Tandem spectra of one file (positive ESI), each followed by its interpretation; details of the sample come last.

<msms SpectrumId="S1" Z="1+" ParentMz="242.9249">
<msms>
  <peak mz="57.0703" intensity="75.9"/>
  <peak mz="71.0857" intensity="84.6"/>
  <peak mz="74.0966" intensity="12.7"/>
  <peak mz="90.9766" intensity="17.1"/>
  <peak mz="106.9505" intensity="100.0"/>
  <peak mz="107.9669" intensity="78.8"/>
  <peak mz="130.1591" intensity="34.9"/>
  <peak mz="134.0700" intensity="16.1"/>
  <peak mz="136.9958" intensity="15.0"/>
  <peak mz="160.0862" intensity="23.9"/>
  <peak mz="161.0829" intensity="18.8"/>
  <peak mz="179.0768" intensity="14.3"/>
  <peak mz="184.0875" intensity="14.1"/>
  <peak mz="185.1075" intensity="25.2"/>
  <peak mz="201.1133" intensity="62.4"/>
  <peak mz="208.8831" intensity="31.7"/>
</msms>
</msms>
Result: Reads as inorganic or metal-containing ion. A better scan would help confirm this. (p = 0.78). Eluted at 13.9 min.

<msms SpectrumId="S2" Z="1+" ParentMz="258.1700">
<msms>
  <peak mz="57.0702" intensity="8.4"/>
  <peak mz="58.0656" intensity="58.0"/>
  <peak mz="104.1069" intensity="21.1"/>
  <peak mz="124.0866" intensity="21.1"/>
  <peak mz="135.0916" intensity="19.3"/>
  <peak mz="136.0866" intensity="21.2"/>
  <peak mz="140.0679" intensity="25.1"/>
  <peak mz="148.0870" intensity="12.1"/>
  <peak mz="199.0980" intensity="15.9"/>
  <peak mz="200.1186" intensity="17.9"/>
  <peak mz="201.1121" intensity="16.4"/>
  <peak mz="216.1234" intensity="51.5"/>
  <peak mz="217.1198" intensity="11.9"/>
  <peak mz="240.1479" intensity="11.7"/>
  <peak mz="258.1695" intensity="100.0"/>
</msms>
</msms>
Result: Precursor loses C3H6 to 216.1234. Fragments with one fitting formula: 136.0866 C7H10N3+, 135.0916 C8H11N2+, 124.0866 C6H10N3+, 104.1069 C5H14NO+, 58.0656 C3H8N+, 57.0702 C4H9+. Often a marker: 104.1069 (choline); isomers are possible. Eluted at 13.9 min.

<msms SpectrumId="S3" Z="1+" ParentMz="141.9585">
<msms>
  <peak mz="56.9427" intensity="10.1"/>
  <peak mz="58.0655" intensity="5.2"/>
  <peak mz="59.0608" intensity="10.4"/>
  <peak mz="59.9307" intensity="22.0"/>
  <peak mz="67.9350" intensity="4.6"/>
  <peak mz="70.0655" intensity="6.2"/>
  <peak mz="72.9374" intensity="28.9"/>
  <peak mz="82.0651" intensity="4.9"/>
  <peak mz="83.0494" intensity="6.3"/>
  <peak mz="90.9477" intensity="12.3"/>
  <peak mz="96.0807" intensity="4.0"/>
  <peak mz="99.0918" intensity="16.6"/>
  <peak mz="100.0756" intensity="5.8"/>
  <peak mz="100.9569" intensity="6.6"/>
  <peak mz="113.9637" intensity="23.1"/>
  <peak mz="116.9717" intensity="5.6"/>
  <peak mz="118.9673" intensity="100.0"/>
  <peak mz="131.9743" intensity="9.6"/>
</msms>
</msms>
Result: Reads as inorganic or metal-containing ion. (p = 0.80). Eluted at 13.9 min.

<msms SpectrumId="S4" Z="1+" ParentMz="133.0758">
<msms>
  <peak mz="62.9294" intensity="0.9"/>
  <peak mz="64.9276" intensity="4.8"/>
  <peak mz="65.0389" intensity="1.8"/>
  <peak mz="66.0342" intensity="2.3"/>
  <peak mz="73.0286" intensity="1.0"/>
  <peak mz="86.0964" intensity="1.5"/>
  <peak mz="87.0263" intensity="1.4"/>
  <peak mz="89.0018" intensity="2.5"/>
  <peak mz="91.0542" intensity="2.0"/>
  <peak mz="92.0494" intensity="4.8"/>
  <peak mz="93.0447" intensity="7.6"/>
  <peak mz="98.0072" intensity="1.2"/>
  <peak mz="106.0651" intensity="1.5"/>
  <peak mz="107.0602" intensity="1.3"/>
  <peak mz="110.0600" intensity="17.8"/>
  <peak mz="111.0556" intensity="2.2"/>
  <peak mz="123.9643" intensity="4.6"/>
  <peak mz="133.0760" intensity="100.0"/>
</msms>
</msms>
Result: Ion formula C8H9N2+; adduct and structure open. This ion alone may not settle the call. Eluted at 13.8 min.

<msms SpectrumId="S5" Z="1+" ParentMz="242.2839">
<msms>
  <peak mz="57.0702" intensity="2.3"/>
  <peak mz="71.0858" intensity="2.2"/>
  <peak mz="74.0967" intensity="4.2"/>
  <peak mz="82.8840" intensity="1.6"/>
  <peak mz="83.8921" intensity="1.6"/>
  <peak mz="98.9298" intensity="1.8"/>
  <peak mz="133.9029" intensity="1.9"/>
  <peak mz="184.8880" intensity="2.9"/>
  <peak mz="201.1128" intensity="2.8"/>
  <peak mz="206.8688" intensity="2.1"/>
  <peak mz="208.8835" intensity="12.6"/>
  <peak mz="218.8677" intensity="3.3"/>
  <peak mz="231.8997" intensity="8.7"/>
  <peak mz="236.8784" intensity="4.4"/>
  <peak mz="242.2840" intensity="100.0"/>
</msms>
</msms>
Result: Ion formula probably C16H36N+. Eluted at 13.9 min.

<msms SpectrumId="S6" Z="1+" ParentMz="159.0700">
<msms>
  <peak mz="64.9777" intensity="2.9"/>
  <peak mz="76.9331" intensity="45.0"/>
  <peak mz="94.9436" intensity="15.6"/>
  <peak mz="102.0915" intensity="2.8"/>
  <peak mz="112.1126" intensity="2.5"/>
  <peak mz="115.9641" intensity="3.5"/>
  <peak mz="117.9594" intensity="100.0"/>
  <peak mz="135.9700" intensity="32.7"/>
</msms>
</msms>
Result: Reads as inorganic or metal-containing ion. (p = 0.80). Eluted at 13.9 min.

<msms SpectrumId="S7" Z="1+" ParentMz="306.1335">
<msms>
  <peak mz="55.0548" intensity="11.1" ion="C4H7+"/>
  <peak mz="57.0703" intensity="3.3"/>
  <peak mz="69.0701" intensity="8.8" ion="C5H9+"/>
  <peak mz="83.0856" intensity="26.5" ion="C6H11+"/>
  <peak mz="90.9765" intensity="6.7"/>
  <peak mz="91.9095" intensity="2.1"/>
  <peak mz="91.9145" intensity="2.3"/>
  <peak mz="97.1012" intensity="13.8" ion="C7H13+"/>
  <peak mz="167.9935" intensity="100.0" ion="C7H6NS2+"/>
  <peak mz="168.9966" intensity="2.5"/>
  <peak mz="306.1332" intensity="24.0" ion="precursor"/>
</msms>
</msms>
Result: Ion formula probably C17H24NS2+. (p = 0.51). Eluted at 13.8 min.

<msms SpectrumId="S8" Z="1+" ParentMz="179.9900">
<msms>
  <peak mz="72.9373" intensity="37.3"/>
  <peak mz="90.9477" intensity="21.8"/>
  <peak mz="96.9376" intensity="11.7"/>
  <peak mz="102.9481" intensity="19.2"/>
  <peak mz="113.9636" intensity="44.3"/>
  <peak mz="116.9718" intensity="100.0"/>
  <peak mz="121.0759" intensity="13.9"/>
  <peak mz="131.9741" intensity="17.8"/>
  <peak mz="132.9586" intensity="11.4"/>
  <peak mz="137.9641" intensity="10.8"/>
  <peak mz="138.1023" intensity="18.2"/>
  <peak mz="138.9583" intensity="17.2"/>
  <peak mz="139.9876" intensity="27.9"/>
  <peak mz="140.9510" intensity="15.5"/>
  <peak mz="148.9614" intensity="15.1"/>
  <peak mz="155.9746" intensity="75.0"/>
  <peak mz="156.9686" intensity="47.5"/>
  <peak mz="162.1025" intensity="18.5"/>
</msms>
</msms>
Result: Reads as inorganic or metal-containing ion. (p = 0.80). Eluted at 13.9 min.

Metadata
Acquired on: Q Exactive
Sample: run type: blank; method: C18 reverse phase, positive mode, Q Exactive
Title: ONR Primary - Stool
Tags: sleep, GNPS, ONR, Stool, Metabolomics
